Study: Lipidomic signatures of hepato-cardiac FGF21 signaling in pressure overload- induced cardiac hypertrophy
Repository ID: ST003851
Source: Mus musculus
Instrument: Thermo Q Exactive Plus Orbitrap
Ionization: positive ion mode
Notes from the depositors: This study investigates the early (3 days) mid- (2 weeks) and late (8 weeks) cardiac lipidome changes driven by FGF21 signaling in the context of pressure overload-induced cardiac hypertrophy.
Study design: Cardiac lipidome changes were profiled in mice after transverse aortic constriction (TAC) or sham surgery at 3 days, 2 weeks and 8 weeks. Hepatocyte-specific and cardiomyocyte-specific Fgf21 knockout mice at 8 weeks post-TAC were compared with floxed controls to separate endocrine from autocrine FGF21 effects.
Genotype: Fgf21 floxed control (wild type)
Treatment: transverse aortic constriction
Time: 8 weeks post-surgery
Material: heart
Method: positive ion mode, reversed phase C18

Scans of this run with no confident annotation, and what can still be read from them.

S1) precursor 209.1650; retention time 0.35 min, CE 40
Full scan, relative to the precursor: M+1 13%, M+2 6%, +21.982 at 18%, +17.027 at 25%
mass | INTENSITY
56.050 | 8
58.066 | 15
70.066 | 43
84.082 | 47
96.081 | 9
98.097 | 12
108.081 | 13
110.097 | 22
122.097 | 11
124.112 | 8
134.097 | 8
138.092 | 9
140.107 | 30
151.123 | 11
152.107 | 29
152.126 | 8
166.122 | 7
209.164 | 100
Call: Fragments with one fitting formula: 110.097 C7H12N+, 84.082 C5H10N+, 70.066 C4H8N+. Commonly read as 84.082 (lysine or pipecolate immonium), 70.066 (proline immonium), though other structures fit.

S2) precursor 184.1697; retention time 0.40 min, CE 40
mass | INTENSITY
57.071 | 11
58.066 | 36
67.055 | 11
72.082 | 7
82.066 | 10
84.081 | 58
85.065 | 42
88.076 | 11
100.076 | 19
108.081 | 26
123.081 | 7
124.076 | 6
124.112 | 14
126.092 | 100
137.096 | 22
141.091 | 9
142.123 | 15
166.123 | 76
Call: Best ion formula, uncertain: C11H22NO+. This ion alone may not settle the call. The spectrum may be mixed.

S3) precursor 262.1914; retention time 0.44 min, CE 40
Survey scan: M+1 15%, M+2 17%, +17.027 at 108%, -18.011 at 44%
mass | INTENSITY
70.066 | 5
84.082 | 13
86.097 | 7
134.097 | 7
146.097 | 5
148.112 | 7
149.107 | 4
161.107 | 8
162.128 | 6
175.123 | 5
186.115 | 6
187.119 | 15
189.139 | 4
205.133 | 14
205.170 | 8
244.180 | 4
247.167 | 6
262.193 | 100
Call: Fragments with one fitting formula: 86.097 C5H12N+, 84.082 C5H10N+, 70.066 C4H8N+. Commonly read as 86.097 (leucine or isoleucine immonium), 84.082 (lysine or pipecolate immonium), 70.066 (proline immonium), though other structures fit.

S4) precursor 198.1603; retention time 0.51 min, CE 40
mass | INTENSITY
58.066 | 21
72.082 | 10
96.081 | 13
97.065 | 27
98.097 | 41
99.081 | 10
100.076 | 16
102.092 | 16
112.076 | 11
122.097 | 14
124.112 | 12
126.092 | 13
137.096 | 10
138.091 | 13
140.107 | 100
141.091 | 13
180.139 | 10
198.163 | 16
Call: Best ion formula, uncertain: C10H20N3O+. The spectrum may be mixed.

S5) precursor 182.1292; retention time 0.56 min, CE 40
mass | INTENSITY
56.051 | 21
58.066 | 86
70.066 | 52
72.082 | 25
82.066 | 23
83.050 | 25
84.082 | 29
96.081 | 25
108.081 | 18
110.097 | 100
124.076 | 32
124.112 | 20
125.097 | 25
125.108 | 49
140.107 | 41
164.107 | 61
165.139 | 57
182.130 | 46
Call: [M+H]+ of C9H15N3O; a weak lead is Azepexole, CCN1CCc2nc(N)oc2CC1 or something close to it. The spectrum may be mixed.
Chance of each structure for C9H15N3O [M+H]+: Azepexole, CCN1CCc2nc(N)oc2CC1, p=0.34; something else, p=0.66

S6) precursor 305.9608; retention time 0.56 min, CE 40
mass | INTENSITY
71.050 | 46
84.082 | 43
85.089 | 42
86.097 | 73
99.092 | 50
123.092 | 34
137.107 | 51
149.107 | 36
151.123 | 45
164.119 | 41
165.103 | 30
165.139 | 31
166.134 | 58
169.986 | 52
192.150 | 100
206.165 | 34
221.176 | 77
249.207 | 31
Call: Fragments with one fitting formula: 99.092 C5H11N2+, 86.097 C5H12N+, 71.050 C4H7O+. Commonly read as 86.097 (leucine or isoleucine immonium), though other structures fit. The spectrum may be mixed.

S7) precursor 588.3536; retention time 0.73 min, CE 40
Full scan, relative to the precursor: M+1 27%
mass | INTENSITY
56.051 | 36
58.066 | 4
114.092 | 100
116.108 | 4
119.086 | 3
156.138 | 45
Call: [M+H]+ of C33H49NO8; a weak lead is Pseudojervine, CC1=C2C(=O)C3C(CC=C4CC(OC5OC(CO)C(O)C(O)C5O)CCC43C)C2CCC12OC1CC(C)CNC1C2C or something close to it.

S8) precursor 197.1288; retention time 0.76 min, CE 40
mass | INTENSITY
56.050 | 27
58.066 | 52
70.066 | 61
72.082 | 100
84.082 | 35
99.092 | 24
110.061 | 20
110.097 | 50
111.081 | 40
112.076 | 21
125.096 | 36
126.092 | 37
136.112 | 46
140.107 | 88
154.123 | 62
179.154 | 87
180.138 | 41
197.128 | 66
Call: Precursor loses HNCO to 154.123. Best ion formula, uncertain: C10H17N2O2+. The spectrum may be mixed.
